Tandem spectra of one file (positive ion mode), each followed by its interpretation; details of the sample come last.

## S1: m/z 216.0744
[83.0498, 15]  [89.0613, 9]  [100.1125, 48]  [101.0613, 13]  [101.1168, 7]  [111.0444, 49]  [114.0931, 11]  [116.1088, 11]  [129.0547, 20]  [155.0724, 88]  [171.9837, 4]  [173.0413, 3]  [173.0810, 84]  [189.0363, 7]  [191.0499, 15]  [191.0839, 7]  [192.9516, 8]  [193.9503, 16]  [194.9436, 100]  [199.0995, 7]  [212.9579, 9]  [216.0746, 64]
Ion formula probably C9H11N3NaO2+. This ion alone may not settle the call. Much of the strong signal is not assigned to this ion. Retention 53 s.

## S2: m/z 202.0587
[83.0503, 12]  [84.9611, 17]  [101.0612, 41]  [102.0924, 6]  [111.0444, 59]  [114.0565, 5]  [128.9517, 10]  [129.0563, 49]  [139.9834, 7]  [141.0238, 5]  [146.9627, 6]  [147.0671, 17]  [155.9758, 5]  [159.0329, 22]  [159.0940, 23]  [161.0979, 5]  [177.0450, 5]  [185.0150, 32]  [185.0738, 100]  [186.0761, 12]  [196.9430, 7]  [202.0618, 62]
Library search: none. Formula: undetermined. Fragments with one fitting formula: 83.0503 C5H7O+. Retention 55 s.

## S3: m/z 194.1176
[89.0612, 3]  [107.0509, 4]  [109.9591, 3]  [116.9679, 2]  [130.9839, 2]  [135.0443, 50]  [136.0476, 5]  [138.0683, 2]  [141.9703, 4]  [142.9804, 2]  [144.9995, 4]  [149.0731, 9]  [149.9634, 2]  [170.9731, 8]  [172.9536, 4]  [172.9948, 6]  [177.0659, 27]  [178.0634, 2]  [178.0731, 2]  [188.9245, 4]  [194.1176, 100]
The ion is C11H16NO2+. Retention 56 s.

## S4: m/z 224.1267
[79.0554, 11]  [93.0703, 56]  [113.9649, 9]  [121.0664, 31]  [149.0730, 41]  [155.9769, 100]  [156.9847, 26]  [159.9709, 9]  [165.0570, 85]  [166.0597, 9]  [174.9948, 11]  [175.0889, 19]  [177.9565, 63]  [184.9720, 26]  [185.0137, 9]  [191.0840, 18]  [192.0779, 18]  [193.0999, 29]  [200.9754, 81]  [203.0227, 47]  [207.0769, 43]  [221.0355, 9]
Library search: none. Formula: undetermined. Fragments with one fitting formula: 93.0703 C7H9+. Retention 57 s.

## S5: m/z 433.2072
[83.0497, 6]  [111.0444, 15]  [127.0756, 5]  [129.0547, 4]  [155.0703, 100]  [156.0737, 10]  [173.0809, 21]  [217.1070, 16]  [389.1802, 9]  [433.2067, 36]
[M+H]+ of C20H32O10; best candidate, uncertain: 1,4,7,14,17,20-hexaoxacyclohexacosane-8,13,21,26-tetrone, O=C1CCCCC(=O)OCCOCCOC(=O)CCCCC(=O)OCCOCCO1. Likely class: Carboxylic acids and derivatives. Retention 57 s.
Ranked candidates for C20H32O10 [M+H]+: 67% 1,4,7,14,17,20-hexaoxacyclohexacosane-8,13,21,26-tetrone, O=C1CCCCC(=O)OCCOCCOC(=O)CCCCC(=O)OCCOCCO1 | 33% none of these
Fragment ions: 433.2067 C20H33O10+ precursor | 389.1802 C18H29O9+ | 217.1070 C10H17O5+ | 173.0809 C8H13O4+ | 155.0703 C8H11O3+ | 127.0756 C7H11O2+ | 111.0444 C6H7O2+ | 83.0497 C5H7O+

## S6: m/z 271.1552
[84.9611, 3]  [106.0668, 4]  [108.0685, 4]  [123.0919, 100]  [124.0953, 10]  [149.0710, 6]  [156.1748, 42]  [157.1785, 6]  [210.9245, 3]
Ion formula probably C15H19N4O+. A better scan would help confirm this. Retention 59 s.
Ranked candidates for C15H18N4O [M+H]+: 23% 1,3-bis(5-amino-2-methylphenyl)urea, Cc1ccc(N)cc1NC(=O)Nc1cc(N)ccc1C | 6% 1,3-bis(3-amino-4-methylphenyl)urea, Cc1ccc(NC(=O)Nc2ccc(C)c(N)c2)cc1N | 71% none of these
Fragment ions: 149.0710 C8H9N2O+ | 123.0919 C7H11N2+

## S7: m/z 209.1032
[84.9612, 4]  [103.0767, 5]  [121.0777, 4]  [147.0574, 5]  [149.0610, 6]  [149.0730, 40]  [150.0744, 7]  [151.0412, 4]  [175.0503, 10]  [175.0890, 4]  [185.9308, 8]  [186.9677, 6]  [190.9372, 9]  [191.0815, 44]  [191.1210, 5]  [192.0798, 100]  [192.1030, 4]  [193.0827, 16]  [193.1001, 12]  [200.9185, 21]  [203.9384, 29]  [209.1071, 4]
Ion formula probably C9H13N4O2+. A better scan would help confirm this. Much of the strong signal is not assigned to this ion. Retention 60 s.

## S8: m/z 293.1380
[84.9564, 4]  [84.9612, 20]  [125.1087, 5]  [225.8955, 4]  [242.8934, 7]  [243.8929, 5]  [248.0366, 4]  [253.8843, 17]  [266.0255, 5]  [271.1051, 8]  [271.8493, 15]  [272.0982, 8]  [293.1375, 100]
The ion is C15H18N4NaO+. This ion alone may not settle the call. Retention 60 s.

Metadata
Species: Homo sapiens
Instrument: Q Exactive
Preparation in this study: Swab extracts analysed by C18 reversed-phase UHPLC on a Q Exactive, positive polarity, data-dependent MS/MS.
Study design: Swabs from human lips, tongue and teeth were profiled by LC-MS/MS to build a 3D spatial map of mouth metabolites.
Material: mouth swab
Method: C18 RP-UHPLC, Q Exactive, positive mode
Data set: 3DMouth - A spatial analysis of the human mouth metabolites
Keywords: Human, Swab, Mouth, Teeth
